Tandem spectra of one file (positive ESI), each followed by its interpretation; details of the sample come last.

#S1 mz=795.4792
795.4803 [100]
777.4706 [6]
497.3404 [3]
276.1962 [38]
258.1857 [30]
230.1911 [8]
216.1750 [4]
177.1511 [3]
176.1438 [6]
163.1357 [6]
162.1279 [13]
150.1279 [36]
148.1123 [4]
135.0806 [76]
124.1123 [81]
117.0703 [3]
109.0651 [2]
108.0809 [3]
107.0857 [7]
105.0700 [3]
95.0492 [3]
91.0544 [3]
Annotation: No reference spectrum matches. No confident formula. Low-mass fragments fit 162.1279 C11H16N+, 150.1279 C10H16N+, 135.0806 C9H11O+, 124.1123 C8H14N+, 107.0857 C8H11+. Elutes at 478 s.

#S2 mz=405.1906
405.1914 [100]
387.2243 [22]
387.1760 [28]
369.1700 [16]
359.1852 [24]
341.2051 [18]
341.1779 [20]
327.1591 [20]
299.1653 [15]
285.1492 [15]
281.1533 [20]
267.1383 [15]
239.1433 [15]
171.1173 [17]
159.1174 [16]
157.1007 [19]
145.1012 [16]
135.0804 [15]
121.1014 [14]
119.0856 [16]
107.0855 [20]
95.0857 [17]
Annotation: Ion C22H29O7+, likely [M+H]+ of C22H28O7; structure open. Elutes at 482 s.
Peaks:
95.0857 C7H11+
107.0855 C8H11+
119.0856 C9H11+
121.1014 C9H13+
135.0804 C9H11O+
145.1012 C11H13+
157.1007 C12H13+
159.1174 C12H15+
171.1173 C13H15+
239.1433 C17H19O+
267.1383 C18H19O2+
281.1533 C19H21O2+
285.1492 C18H21O3+
299.1653 C19H23O3+
327.1591 C20H23O4+
359.1852 C21H27O5+
369.1700 C22H25O5+
405.1914 C22H29O7+ precursor

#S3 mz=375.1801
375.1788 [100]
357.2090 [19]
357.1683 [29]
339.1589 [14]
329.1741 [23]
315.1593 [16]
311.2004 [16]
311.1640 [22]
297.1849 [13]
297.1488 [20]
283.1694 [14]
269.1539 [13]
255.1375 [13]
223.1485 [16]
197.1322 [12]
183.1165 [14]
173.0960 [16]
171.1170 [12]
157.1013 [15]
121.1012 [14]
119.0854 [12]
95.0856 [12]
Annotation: Ion formula C21H27O6+; adduct and structure open. Elutes at 486 s.
Peaks:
95.0856 C7H11+
119.0854 C9H11+
121.1012 C9H13+
157.1013 C12H13+
171.1170 C13H15+
173.0960 C12H13O+
183.1165 C14H15+
197.1322 C15H17+
223.1485 C17H19+
255.1375 C17H19O2+
269.1539 C18H21O2+
283.1694 C19H23O2+
297.1488 C19H21O3+
297.1849 C20H25O2+
311.1640 C20H23O3+
315.1593 C19H23O4+
329.1741 C20H25O4+
339.1589 C21H23O4+
375.1788 C21H27O6+ precursor

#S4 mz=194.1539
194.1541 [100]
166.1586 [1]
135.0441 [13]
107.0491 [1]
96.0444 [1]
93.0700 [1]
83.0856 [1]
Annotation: Best ion formula, uncertain: C12H20NO+. Elutes at 486 s.

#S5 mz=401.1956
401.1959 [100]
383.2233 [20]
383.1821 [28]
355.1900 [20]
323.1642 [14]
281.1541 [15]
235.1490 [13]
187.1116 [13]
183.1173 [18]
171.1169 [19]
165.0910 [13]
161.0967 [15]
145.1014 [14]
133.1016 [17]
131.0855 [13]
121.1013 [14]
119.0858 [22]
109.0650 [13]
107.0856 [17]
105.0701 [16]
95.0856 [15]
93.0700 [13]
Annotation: Best ion formula, uncertain: C23H29O6+. Elutes at 486 s.
Peaks:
93.0700 C7H9+
95.0856 C7H11+
105.0701 C8H9+
107.0856 C8H11+
109.0650 C7H9O+
119.0858 C9H11+
121.1013 C9H13+
131.0855 C10H11+
133.1016 C10H13+
145.1014 C11H13+
161.0967 C11H13O+
165.0910 C10H13O2+
171.1169 C13H15+
183.1173 C14H15+
187.1116 C13H15O+
235.1490 C18H19+
281.1541 C19H21O2+
323.1642 C21H23O3+
355.1900 C22H27O4+
401.1959 C23H29O6+ precursor

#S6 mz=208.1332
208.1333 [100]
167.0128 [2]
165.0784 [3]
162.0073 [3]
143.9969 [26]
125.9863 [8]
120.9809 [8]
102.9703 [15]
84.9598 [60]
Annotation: Best ion formula, uncertain: C12H18NO2+. The call may need more than this one scan. Much of the strong signal is not assigned to this ion. Elutes at 490 s.

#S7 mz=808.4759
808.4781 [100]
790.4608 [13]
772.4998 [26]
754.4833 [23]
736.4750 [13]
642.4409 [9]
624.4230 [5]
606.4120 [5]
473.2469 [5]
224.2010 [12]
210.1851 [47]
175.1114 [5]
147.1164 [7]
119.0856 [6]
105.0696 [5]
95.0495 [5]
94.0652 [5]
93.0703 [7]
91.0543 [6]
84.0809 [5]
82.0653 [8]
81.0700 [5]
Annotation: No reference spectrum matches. No confident formula. Losses from the precursor: HCl to 772.4998. Low-mass fragments fit 119.0856 C9H11+, 105.0696 C8H9+, 95.0495 C6H7O+, 94.0652 C6H8N+, 93.0703 C7H9+, 91.0543 C7H7+, 84.0809 C5H10N+, 82.0653 C5H8N+, 81.0700 C6H9+. Elutes at 493 s.

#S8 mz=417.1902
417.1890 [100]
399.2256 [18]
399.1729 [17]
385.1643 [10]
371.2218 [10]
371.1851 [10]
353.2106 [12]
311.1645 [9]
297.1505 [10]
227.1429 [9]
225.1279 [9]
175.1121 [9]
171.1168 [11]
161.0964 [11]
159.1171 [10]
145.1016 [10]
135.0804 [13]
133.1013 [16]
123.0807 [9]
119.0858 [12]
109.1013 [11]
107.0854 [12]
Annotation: Best ion formula, uncertain: C23H29O7+. Elutes at 494 s.
Peaks:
107.0854 C8H11+
109.1013 C8H13+
119.0858 C9H11+
123.0807 C8H11O+
133.1013 C10H13+
135.0804 C9H11O+
145.1016 C11H13+
159.1171 C12H15+
161.0964 C11H13O+
171.1168 C13H15+
175.1121 C12H15O+
225.1279 C16H17O+
227.1429 C16H19O+
311.1645 C20H23O3+
371.1851 C22H27O5+
385.1643 C22H25O6+
417.1890 C23H29O7+ precursor

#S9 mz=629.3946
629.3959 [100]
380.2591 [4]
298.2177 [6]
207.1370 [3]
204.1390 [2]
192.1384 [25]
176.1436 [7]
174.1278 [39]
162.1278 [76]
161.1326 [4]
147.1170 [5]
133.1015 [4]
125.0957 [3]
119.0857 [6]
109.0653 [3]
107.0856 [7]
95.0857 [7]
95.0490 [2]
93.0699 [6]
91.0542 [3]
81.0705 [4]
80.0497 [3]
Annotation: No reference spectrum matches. Ranked ion formulas (unconfirmed): C39H53N2O5+ 0.36. Low-mass fragments fit 174.1278 C12H16N+, 162.1278 C11H16N+, 161.1326 C12H17+, 147.1170 C11H15+, 119.0857 C9H11+, 107.0856 C8H11+, 95.0857 C7H11+, 93.0699 C7H9+, 81.0705 C6H9+. Elutes at 496 s.

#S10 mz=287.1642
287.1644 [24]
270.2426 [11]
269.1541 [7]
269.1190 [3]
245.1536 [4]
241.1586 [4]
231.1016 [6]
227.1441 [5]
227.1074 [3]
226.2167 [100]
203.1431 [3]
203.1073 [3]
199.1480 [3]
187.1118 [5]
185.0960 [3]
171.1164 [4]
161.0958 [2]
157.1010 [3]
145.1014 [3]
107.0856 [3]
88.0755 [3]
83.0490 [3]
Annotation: Ion formula C18H23O3+; adduct and structure open. Much of the strong signal is not assigned to this ion. Elutes at 501 s.

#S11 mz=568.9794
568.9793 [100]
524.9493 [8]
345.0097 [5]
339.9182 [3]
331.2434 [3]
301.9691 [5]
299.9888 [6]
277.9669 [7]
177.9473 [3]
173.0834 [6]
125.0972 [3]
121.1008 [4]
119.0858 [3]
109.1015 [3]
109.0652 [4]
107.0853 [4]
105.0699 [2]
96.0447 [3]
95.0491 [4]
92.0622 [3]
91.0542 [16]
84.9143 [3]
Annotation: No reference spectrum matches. No confident formula. Low-mass fragments fit 121.1008 C9H13+, 119.0858 C9H11+, 109.1015 C8H13+, 109.0652 C7H9O+, 107.0853 C8H11+, 105.0699 C8H9+, 96.0447 C5H6NO+, 95.0491 C6H7O+, 91.0542 C7H7+. Possible markers: 91.0542 (benzyl or tropylium). Elutes at 502 s.

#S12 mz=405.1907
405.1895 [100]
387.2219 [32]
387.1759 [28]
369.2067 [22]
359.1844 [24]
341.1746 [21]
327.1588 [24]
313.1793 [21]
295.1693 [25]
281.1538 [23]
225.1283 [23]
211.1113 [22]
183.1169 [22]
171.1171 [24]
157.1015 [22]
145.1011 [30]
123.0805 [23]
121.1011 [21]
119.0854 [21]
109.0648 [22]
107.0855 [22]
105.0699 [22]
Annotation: Ion C22H29O7+, likely [M+H]+ of C22H28O7; structure open. Elutes at 503 s.
Peaks:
105.0699 C8H9+
107.0855 C8H11+
109.0648 C7H9O+
119.0854 C9H11+
121.1011 C9H13+
123.0805 C8H11O+
145.1011 C11H13+
157.1015 C12H13+
171.1171 C13H15+
183.1169 C14H15+
211.1113 C15H15O+
225.1283 C16H17O+
281.1538 C19H21O2+
295.1693 C20H23O2+
313.1793 C20H25O3+
327.1588 C20H23O4+
341.1746 C21H25O4+
405.1895 C22H29O7+ precursor

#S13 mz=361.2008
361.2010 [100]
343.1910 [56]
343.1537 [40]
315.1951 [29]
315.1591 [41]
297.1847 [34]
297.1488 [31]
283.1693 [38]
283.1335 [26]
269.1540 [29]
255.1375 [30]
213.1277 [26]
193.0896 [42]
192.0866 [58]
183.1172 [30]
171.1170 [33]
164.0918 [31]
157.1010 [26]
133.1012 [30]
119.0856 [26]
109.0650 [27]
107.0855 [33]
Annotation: Best ion formula, uncertain: C21H29O5+. Elutes at 505 s.
Peaks:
107.0855 C8H11+
109.0650 C7H9O+
119.0856 C9H11+
133.1012 C10H13+
157.1010 C12H13+
171.1170 C13H15+
183.1172 C14H15+
213.1277 C15H17O+
255.1375 C17H19O2+
269.1540 C18H21O2+
283.1335 C18H19O3+
283.1693 C19H23O2+
297.1488 C19H21O3+
297.1847 C20H25O2+
315.1591 C19H23O4+
315.1951 C20H27O3+
343.1910 C21H27O4+
361.2010 C21H29O5+ precursor

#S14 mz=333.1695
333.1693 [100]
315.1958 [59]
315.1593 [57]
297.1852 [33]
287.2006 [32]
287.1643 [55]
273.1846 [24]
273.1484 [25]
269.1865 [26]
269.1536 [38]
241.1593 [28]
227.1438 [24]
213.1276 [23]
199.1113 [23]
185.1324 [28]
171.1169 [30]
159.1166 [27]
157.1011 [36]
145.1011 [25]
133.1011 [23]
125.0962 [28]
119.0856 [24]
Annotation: Ion formula C19H25O5+; adduct and structure open. Elutes at 505 s.
Peaks:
119.0856 C9H11+
125.0962 C8H13O+
133.1011 C10H13+
145.1011 C11H13+
157.1011 C12H13+
159.1166 C12H15+
171.1169 C13H15+
185.1324 C14H17+
199.1113 C14H15O+
213.1276 C15H17O+
227.1438 C16H19O+
241.1593 C17H21O+
269.1536 C18H21O2+
273.1484 C17H21O3+
287.1643 C18H23O3+
315.1593 C19H23O4+
333.1693 C19H25O5+ precursor

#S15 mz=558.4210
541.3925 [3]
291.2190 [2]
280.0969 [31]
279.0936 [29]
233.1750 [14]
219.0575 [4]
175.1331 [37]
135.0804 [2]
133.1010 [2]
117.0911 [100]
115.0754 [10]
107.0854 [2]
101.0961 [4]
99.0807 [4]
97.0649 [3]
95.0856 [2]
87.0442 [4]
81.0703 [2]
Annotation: [M+NH4]+ of C27H56O10; a weak lead is PPG (9), CC(O)COC(C)COC(C)COC(C)COC(C)COC(C)COC(C)COC(C)COC(C)CO or something close to it. Class: Organooxygen compounds. Elutes at 506 s.
Peaks:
87.0442 C4H7O2+
101.0961 C6H13O+
115.0754 C6H11O2+
117.0911 C6H13O2+
175.1331 C9H19O3+
233.1750 C12H25O4+
Chance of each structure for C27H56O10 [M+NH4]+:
0.39 PPG (9), CC(O)COC(C)COC(C)COC(C)COC(C)COC(C)COC(C)COC(C)COC(C)CO
0.61 other

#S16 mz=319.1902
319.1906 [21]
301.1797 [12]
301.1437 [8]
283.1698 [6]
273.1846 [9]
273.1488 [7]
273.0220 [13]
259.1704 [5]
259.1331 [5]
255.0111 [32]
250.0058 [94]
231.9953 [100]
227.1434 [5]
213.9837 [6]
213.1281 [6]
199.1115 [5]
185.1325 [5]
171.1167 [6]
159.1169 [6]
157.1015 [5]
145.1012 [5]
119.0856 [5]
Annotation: Ion formula C19H27O4+; adduct and structure open. Much of the strong signal is not assigned to this ion. Elutes at 506 s.

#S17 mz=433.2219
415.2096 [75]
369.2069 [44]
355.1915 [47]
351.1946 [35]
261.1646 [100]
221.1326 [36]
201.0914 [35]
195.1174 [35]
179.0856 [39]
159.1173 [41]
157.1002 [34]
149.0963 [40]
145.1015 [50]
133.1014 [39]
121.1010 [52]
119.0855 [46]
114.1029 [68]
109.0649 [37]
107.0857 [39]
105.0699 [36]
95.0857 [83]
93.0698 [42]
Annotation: Best ion formula, uncertain: C24H33O7+. Elutes at 507 s.
Peaks:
93.0698 C7H9+
95.0857 C7H11+
105.0699 C8H9+
107.0857 C8H11+
109.0649 C7H9O+
119.0855 C9H11+
121.1010 C9H13+
133.1014 C10H13+
145.1015 C11H13+
149.0963 C10H13O+
159.1173 C12H15+
179.0856 C14H11+
195.1174 C15H15+
201.0914 C13H13O2+
221.1326 C17H17+
351.1946 C23H27O3+
355.1915 C22H27O4+
369.2069 C23H29O4+

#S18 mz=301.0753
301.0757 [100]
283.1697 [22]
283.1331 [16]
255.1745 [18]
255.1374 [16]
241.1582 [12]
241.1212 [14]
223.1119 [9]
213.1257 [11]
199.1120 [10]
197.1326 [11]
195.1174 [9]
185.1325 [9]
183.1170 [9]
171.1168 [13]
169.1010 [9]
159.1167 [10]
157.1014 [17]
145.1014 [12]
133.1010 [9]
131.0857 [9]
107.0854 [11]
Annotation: Likely calcium adduct ion: CaC12H20NO3Cl+. Elutes at 507 s.

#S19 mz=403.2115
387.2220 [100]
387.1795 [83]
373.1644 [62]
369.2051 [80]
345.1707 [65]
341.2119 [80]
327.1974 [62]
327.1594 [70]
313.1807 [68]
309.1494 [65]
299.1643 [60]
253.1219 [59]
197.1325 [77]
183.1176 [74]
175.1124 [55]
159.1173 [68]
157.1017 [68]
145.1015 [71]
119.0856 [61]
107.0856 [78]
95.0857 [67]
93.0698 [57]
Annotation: Best ion formula, uncertain: C23H31O6+. Elutes at 512 s.
Peaks:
93.0698 C7H9+
95.0857 C7H11+
107.0856 C8H11+
119.0856 C9H11+
145.1015 C11H13+
157.1017 C12H13+
159.1173 C12H15+
175.1124 C12H15O+
183.1176 C14H15+
197.1325 C15H17+
253.1219 C17H17O2+
299.1643 C19H23O3+
309.1494 C20H21O3+
313.1807 C20H25O3+
327.1594 C20H23O4+
341.2119 C22H29O3+
345.1707 C20H25O5+
373.1644 C21H25O6+
387.1795 C22H27O6+

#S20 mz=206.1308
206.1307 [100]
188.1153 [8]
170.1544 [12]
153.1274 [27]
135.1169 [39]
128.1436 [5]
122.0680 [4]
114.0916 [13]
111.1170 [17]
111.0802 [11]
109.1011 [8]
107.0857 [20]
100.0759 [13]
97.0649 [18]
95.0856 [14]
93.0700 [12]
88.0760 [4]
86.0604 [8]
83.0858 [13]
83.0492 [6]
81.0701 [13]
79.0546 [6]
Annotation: Best ion formula, uncertain: C10H21ClNO+. Elutes at 517 s.
Peaks:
79.0546 C6H7+
81.0701 C6H9+
83.0492 C5H7O+
83.0858 C6H11+
86.0604 C4H8NO+
88.0760 C4H10NO+
93.0700 C7H9+
95.0856 C7H11+
97.0649 C6H9O+
100.0759 C5H10NO+
107.0857 C8H11+
109.1011 C8H13+
111.0802 C7H11O+
111.1170 C8H15+
114.0916 C6H12NO+
128.1436 C8H18N+
170.1544 C10H20NO+
206.1307 C10H21ClNO+ precursor

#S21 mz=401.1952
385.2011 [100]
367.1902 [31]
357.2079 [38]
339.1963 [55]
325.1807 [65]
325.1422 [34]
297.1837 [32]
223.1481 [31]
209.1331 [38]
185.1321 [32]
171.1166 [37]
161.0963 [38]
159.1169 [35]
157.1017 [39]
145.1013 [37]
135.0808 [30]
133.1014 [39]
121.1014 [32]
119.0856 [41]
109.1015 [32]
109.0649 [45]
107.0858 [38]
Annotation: Best ion formula, uncertain: C23H29O6+. This scan alone may not settle the call. Elutes at 519 s.
Peaks:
107.0858 C8H11+
109.0649 C7H9O+
109.1015 C8H13+
119.0856 C9H11+
121.1014 C9H13+
133.1014 C10H13+
135.0808 C9H11O+
145.1013 C11H13+
157.1017 C12H13+
159.1169 C12H15+
161.0963 C11H13O+
171.1166 C13H15+
185.1321 C14H17+
209.1331 C16H17+
223.1481 C17H19+
325.1807 C21H25O3+
339.1963 C22H27O3+

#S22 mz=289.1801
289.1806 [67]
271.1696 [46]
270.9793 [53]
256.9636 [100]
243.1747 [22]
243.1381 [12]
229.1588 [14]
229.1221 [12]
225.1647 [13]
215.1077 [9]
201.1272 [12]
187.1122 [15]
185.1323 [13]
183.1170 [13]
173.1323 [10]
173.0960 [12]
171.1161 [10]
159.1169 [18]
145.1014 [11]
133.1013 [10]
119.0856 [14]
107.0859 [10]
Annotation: Ion formula C18H25O3+; adduct and structure open. Elutes at 522 s.
Peaks:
107.0859 C8H11+
119.0856 C9H11+
133.1013 C10H13+
145.1014 C11H13+
159.1169 C12H15+
171.1161 C13H15+
173.0960 C12H13O+
173.1323 C13H17+
183.1170 C14H15+
185.1323 C14H17+
187.1122 C13H15O+
201.1272 C14H17O+
215.1077 C14H15O2+
225.1647 C17H21+
229.1221 C15H17O2+
229.1588 C16H21O+
243.1381 C16H19O2+
243.1747 C17H23O+
271.1696 C18H23O2+
289.1806 C18H25O3+ precursor

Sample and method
Source given for the study: environmental samples
Instrument: Q Exactive
Method: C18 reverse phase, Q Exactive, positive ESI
Extract: solid phase extraction (PPL), methanol
Material: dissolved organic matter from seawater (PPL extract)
Dataset: Lab ETNP 2017 and 2018
